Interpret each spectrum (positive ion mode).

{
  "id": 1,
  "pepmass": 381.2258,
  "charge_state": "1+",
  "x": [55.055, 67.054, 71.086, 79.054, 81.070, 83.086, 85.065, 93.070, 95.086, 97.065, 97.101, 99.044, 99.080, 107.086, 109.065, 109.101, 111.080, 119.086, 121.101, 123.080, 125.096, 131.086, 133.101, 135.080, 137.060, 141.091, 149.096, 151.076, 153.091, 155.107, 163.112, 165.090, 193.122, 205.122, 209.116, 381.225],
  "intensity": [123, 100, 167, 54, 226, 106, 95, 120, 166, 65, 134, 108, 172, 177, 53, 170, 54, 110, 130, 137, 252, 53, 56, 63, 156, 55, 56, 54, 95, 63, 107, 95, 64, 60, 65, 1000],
  "ion": ["C4H7+", "C5H7+", "C5H11+", "C6H7+", "C6H9+", "C6H11+", "C5H9O+", "C7H9+", "C7H11+", "C6H9O+", "C7H13+", "C5H7O2+", "C6H11O+", "C8H11+", "C7H9O+", "C8H13+", "C7H11O+", "C9H11+", "", "", "", "C10H11+", "C10H13+", "", "C8H9O2+", "C8H13O2+", "C10H13O+", "C9H11O2+", "C9H13O2+", "C9H15O2+", "C11H15O+", "C10H13O2+", "C12H17O2+", "C13H17O2+", "", "C21H33O6+ (precursor)"]
}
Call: Ion formula probably C21H33O6+. RT = 5.3 min

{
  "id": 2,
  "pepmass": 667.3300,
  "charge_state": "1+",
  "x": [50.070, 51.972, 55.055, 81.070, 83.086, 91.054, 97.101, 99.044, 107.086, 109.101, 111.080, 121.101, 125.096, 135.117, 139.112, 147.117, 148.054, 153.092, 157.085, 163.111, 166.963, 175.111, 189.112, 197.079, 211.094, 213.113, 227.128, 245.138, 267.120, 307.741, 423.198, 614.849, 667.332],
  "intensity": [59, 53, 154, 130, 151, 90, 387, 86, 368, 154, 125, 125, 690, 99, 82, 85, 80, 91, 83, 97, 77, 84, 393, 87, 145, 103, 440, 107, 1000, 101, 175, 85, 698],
  "ion": ["", "", "C4H7+", "C6H9+", "C6H11+", "C7H7+", "C7H13+", "C5H7O2+", "C8H11+", "C8H13+", "C7H11O+", "", "", "C10H15+", "C9H15O+", "C11H15+", "", "C9H13O2+", "C8H13O3+", "C11H15O+", "", "C12H15O+", "C9H17O4+", "C8H14NaO4+", "C9H16NaO4+", "", "C12H19O4+", "C12H21O5+", "C12H20NaO5+", "", "C20H32NaO8+", "", "C32H52NaO13+ (precursor)"]
}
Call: Ion formula probably C32H52NaO13+. This ion alone may not settle the call. RT = 5.4 min

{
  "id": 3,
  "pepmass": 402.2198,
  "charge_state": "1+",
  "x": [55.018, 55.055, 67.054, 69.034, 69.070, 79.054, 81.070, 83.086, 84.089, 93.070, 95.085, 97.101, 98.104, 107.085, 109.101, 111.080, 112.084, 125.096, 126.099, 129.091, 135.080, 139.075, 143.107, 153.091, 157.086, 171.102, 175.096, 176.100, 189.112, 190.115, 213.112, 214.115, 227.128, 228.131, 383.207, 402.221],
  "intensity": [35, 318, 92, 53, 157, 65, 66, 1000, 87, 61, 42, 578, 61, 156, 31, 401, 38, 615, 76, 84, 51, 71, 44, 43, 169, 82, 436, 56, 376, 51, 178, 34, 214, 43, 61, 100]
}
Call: Low-mass fragments fit 171.102 C9H15O3+, 157.086 C8H13O3+, 139.075 C8H11O2+, 129.091 C7H13O2+, 111.080 C7H11O+, 107.085 C8H11+, 97.101 C7H13+, 93.070 C7H9+, 83.086 C6H11+, 81.070 C6H9+, 79.054 C6H7+, 69.070 C5H9+, 69.034 C4H5O+, 67.054 C5H7+, 55.055 C4H7+. No formula scored well. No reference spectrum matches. RT = 5.4 min

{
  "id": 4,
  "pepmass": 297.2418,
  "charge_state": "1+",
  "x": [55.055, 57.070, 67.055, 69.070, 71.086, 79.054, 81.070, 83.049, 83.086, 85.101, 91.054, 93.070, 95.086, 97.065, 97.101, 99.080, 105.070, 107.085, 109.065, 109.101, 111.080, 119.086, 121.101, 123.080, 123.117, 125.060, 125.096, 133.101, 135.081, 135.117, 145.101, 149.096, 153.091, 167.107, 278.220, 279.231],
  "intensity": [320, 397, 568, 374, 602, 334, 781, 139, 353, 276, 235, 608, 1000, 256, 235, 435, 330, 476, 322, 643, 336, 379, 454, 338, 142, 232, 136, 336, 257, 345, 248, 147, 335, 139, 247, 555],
  "ion": ["C4H7+", "C4H9+", "C5H7+", "C5H9+", "C5H11+", "C6H7+", "C6H9+", "C5H7O+", "C6H11+", "C6H13+", "C7H7+", "C7H9+", "C7H11+", "C6H9O+", "C7H13+", "C6H11O+", "C8H9+", "C8H11+", "C7H9O+", "C8H13+", "C7H11O+", "C9H11+", "", "", "C9H15+", "C7H9O2+", "", "C10H13+", "", "C10H15+", "C11H13+", "C10H13O+", "C9H13O2+", "C10H15O2+", "", "C18H31O2+ loss of H2O"]
}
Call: A weak lead: FA 18:1;O2, C18H34O4, [M+H-H2O]+. RT = 5.4 min

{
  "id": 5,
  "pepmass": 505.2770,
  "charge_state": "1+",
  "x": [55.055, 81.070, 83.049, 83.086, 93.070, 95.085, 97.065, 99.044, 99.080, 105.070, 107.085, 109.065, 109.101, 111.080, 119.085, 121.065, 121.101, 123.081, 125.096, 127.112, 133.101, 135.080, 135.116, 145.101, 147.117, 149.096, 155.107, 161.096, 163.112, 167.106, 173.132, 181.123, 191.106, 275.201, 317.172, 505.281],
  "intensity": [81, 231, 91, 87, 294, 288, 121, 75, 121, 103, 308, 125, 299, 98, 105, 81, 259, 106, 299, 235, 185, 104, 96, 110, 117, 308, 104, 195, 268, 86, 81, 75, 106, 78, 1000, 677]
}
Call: Low-mass fragments fit 173.132 C13H17+, 163.112 C11H15O+, 155.107 C9H15O2+, 149.096 C10H13O+, 147.117 C11H15+, 145.101 C11H13+, 135.116 C10H15+, 133.101 C10H13+, 127.112 C8H15O+, 121.065 C8H9O+, 119.085 C9H11+, 111.080 C7H11O+, 109.101 C8H13+, 109.065 C7H9O+, 107.085 C8H11+, 105.070 C8H9+, 99.080 C6H11O+, 99.044 C5H7O2+, 97.065 C6H9O+, 95.085 C7H11+, 93.070 C7H9+, 83.086 C6H11+, 83.049 C5H7O+, 81.070 C6H9+, 55.055 C4H7+. Formula candidates: C26H42NaO8+ (score 0.13, explains 100%). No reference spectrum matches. RT = 5.5 min

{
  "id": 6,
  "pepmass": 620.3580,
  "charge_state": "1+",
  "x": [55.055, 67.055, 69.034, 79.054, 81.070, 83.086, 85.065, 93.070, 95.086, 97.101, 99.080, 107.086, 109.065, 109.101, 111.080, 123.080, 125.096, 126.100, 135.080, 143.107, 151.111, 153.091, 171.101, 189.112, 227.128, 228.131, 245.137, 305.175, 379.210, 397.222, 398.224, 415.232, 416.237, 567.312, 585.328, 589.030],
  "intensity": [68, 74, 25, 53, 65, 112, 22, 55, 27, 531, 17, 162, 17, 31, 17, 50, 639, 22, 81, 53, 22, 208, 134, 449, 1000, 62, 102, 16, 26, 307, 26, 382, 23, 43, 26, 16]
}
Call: Low-mass fragments fit 171.101 C9H15O3+, 143.107 C8H15O2+, 107.086 C8H11+, 97.101 C7H13+, 93.070 C7H9+, 83.086 C6H11+, 81.070 C6H9+, 79.054 C6H7+, 67.055 C5H7+, 55.055 C4H7+. No formula scored well. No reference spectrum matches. RT = 5.5 min

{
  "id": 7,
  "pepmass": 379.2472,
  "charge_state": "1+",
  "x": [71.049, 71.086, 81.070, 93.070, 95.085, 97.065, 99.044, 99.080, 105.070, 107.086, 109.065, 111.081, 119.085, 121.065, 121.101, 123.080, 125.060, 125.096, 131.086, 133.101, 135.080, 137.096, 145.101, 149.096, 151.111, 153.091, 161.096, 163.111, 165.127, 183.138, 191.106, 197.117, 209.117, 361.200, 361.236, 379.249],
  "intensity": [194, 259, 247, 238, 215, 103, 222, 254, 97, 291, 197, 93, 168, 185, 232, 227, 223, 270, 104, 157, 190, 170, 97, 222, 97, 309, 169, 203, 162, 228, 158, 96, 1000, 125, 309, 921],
  "ion": ["C4H7O+", "C5H11+", "C6H9+", "C7H9+", "C7H11+", "C6H9O+", "C5H7O2+", "C6H11O+", "C8H9+", "C8H11+", "C7H9O+", "C7H11O+", "C9H11+", "C8H9O+", "", "", "C7H9O2+", "", "C10H11+", "C10H13+", "", "C9H13O+", "C11H13+", "C10H13O+", "C10H15O+", "C9H13O2+", "C11H13O+", "C11H15O+", "C11H17O+", "C11H19O2+", "C12H15O2+", "C11H17O3+", "C12H17O3+", "", "", "C22H35O5+ (precursor)"]
}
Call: Ion C22H35O5+, likely [M+H]+ of C22H34O5; structure open. RT = 5.6 min

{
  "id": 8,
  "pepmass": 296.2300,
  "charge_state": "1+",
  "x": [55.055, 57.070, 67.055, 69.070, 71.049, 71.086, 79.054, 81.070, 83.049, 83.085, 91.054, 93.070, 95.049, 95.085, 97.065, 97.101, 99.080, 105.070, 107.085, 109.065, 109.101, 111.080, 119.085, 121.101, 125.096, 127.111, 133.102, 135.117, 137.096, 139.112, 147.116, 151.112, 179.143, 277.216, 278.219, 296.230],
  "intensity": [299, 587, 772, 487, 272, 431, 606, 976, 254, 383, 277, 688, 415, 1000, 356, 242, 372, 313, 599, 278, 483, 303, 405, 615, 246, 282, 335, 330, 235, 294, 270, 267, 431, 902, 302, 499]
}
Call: Ion formula probably C18H31O3+. What was isolated is the M+1 isotope of that ion. RT = 5.7 min

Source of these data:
Species: Homo sapiens
Instrument: Q Exactive
Treatment: sleep restriction/sleep loss
Material: stool
Method: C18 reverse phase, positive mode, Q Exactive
Time: visit 1
Extract: ethanol-water (9:1)
Data set: ONR Primary - Stool
Keywords: metabolomics, GNPS, Humans, Sleep
